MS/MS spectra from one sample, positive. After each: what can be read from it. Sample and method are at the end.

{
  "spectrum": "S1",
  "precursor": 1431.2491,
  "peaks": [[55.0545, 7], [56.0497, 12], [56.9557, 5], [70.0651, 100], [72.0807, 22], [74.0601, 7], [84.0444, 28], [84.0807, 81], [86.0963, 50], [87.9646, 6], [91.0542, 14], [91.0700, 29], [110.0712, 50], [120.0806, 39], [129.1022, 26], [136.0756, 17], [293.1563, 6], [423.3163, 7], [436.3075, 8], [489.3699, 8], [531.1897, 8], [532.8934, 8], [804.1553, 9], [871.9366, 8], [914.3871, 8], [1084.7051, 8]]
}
Small ions: 136.0756 C8H10NO+, 129.1022 C6H13N2O+, 120.0806 C8H10N+, 110.0712 C5H8N3+, 91.0542 C7H7+, 86.0963 C5H12N+, 84.0807 C5H10N+, 84.0444 C4H6NO+, 74.0601 C3H8NO+, 72.0807 C4H10N+, 70.0651 C4H8N+, 56.0497 C3H6N+, 55.0545 C4H7+. Commonly read as 136.0756 (tyrosine immonium), 120.0806 (phenylalanine immonium), 110.0712 (histidine immonium), though other structures fit. Elutes at 295 s.

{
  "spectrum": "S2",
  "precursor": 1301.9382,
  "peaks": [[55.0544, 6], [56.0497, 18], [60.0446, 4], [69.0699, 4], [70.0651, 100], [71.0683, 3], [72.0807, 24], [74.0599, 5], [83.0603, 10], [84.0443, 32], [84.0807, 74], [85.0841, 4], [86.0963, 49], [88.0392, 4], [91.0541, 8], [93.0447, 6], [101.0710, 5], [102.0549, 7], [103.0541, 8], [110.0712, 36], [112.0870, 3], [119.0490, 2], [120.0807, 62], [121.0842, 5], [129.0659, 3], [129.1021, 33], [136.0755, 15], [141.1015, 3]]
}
Small ions: 136.0755 C8H10NO+, 129.1021 C6H13N2O+, 120.0807 C8H10N+, 110.0712 C5H8N3+, 103.0541 C8H7+, 102.0549 C4H8NO2+, 101.0710 C4H9N2O+, 93.0447 C5H5N2+, 91.0541 C7H7+, 86.0963 C5H12N+, 84.0807 C5H10N+, 84.0443 C4H6NO+, 83.0603 C4H7N2+, 74.0599 C3H8NO+, 72.0807 C4H10N+, 70.0651 C4H8N+, 56.0497 C3H6N+, 55.0544 C4H7+. Commonly read as 120.0807 (phenylalanine immonium), 110.0712 (histidine immonium), 86.0963 (leucine or isoleucine immonium), though other structures fit. Elutes at 295 s.

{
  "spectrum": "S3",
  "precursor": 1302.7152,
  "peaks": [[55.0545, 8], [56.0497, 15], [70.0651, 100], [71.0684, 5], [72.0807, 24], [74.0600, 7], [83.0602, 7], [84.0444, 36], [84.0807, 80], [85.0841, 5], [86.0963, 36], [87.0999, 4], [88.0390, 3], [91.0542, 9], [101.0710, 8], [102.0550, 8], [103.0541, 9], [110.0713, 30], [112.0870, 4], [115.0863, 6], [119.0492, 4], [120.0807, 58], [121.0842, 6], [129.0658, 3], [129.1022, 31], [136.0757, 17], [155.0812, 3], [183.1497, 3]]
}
Small ions: 136.0757 C8H10NO+, 129.1022 C6H13N2O+, 120.0807 C8H10N+, 115.0863 C5H11N2O+, 110.0713 C5H8N3+, 103.0541 C8H7+, 102.0550 C4H8NO2+, 101.0710 C4H9N2O+, 91.0542 C7H7+, 86.0963 C5H12N+, 84.0807 C5H10N+, 84.0444 C4H6NO+, 83.0602 C4H7N2+, 74.0600 C3H8NO+, 72.0807 C4H10N+, 70.0651 C4H8N+, 56.0497 C3H6N+, 55.0545 C4H7+. Commonly read as 136.0757 (tyrosine immonium), 120.0807 (phenylalanine immonium), 110.0713 (histidine immonium), though other structures fit. Elutes at 296 s.

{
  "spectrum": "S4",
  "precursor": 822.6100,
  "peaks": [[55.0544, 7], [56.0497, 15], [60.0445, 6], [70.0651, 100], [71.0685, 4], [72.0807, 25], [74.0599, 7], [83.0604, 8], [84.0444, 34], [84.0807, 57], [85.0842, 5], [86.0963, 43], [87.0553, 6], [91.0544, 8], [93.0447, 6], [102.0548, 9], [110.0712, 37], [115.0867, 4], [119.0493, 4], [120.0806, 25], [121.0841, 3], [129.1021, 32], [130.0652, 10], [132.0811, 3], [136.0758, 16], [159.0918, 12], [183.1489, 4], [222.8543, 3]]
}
Small ions: 159.0918 C10H11N2+, 136.0758 C8H10NO+, 130.0652 C9H8N+, 129.1021 C6H13N2O+, 120.0806 C8H10N+, 110.0712 C5H8N3+, 102.0548 C4H8NO2+, 93.0447 C5H5N2+, 91.0544 C7H7+, 87.0553 C3H7N2O+, 86.0963 C5H12N+, 84.0807 C5H10N+, 84.0444 C4H6NO+, 83.0604 C4H7N2+, 74.0599 C3H8NO+, 72.0807 C4H10N+, 70.0651 C4H8N+, 60.0445 C2H6NO+, 56.0497 C3H6N+, 55.0544 C4H7+. Commonly read as 136.0758 (tyrosine immonium), 120.0806 (phenylalanine immonium), 110.0712 (histidine immonium), though other structures fit. Elutes at 296 s.

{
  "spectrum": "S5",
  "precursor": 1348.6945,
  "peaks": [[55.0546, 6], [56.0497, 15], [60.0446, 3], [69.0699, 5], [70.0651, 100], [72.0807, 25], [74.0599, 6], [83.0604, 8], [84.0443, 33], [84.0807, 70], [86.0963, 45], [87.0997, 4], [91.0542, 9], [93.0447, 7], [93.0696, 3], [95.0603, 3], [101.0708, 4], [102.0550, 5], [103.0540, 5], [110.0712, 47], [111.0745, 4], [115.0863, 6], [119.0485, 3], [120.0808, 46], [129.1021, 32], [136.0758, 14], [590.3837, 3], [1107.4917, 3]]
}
Small ions: 136.0758 C8H10NO+, 129.1021 C6H13N2O+, 120.0808 C8H10N+, 115.0863 C5H11N2O+, 110.0712 C5H8N3+, 102.0550 C4H8NO2+, 93.0447 C5H5N2+, 91.0542 C7H7+, 86.0963 C5H12N+, 84.0807 C5H10N+, 84.0443 C4H6NO+, 83.0604 C4H7N2+, 74.0599 C3H8NO+, 72.0807 C4H10N+, 70.0651 C4H8N+, 56.0497 C3H6N+, 55.0546 C4H7+. Commonly read as 120.0808 (phenylalanine immonium), 110.0712 (histidine immonium), 86.0963 (leucine or isoleucine immonium), though other structures fit. Elutes at 297 s.

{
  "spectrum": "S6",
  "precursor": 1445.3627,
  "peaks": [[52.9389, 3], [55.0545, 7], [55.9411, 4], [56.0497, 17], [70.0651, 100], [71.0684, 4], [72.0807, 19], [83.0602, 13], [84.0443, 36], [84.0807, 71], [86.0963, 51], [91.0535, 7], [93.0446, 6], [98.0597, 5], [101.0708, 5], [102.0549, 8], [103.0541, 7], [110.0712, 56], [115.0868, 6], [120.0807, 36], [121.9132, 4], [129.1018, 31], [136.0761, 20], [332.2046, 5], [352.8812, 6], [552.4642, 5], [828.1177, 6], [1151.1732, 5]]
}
Small ions: 136.0761 C8H10NO+, 129.1018 C6H13N2O+, 120.0807 C8H10N+, 115.0868 C5H11N2O+, 110.0712 C5H8N3+, 103.0541 C8H7+, 102.0549 C4H8NO2+, 98.0597 C5H8NO+, 93.0446 C5H5N2+, 86.0963 C5H12N+, 84.0807 C5H10N+, 84.0443 C4H6NO+, 83.0602 C4H7N2+, 72.0807 C4H10N+, 70.0651 C4H8N+, 56.0497 C3H6N+, 55.0545 C4H7+. Commonly read as 136.0761 (tyrosine immonium), 120.0807 (phenylalanine immonium), 110.0712 (histidine immonium), though other structures fit. Elutes at 298 s.

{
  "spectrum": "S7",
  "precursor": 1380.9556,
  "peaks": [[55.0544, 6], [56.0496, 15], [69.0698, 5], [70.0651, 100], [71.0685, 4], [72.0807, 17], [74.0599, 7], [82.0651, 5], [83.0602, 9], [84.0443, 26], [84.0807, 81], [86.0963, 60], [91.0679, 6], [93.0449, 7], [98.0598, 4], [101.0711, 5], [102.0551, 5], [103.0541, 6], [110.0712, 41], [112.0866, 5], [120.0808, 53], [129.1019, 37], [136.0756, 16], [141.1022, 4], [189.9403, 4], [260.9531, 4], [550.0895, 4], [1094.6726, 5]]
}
Small ions: 136.0756 C8H10NO+, 129.1019 C6H13N2O+, 120.0808 C8H10N+, 110.0712 C5H8N3+, 103.0541 C8H7+, 101.0711 C4H9N2O+, 93.0449 C5H5N2+, 86.0963 C5H12N+, 84.0807 C5H10N+, 84.0443 C4H6NO+, 83.0602 C4H7N2+, 74.0599 C3H8NO+, 72.0807 C4H10N+, 70.0651 C4H8N+, 69.0698 C5H9+, 56.0496 C3H6N+, 55.0544 C4H7+. Commonly read as 136.0756 (tyrosine immonium), 120.0808 (phenylalanine immonium), 110.0712 (histidine immonium), though other structures fit. Elutes at 298 s.

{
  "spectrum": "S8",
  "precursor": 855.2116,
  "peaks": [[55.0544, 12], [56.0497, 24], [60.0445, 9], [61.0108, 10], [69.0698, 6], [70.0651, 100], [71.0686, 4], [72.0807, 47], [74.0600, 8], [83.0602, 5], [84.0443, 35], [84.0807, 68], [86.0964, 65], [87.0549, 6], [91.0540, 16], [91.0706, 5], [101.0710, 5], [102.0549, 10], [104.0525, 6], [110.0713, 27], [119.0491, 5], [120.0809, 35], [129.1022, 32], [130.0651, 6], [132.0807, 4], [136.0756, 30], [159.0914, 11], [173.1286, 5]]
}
Small ions: 173.1286 C8H17N2O2+, 159.0914 C10H11N2+, 136.0756 C8H10NO+, 130.0651 C9H8N+, 129.1022 C6H13N2O+, 120.0809 C8H10N+, 110.0713 C5H8N3+, 102.0549 C4H8NO2+, 101.0710 C4H9N2O+, 91.0540 C7H7+, 87.0549 C3H7N2O+, 86.0964 C5H12N+, 84.0807 C5H10N+, 84.0443 C4H6NO+, 83.0602 C4H7N2+, 74.0600 C3H8NO+, 72.0807 C4H10N+, 70.0651 C4H8N+, 69.0698 C5H9+, 60.0445 C2H6NO+, 56.0497 C3H6N+, 55.0544 C4H7+. Commonly read as 136.0756 (tyrosine immonium), 120.0809 (phenylalanine immonium), 110.0713 (histidine immonium), though other structures fit. Elutes at 300 s.

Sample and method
Sample origin: Mus musculus
Acquired on: Q Exactive
Preparation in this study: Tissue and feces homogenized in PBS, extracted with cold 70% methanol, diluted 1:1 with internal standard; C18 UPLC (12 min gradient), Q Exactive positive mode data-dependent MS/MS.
This injection: extract: 70% methanol; material: ileum
Title: BAAT knockout mouse metabolome
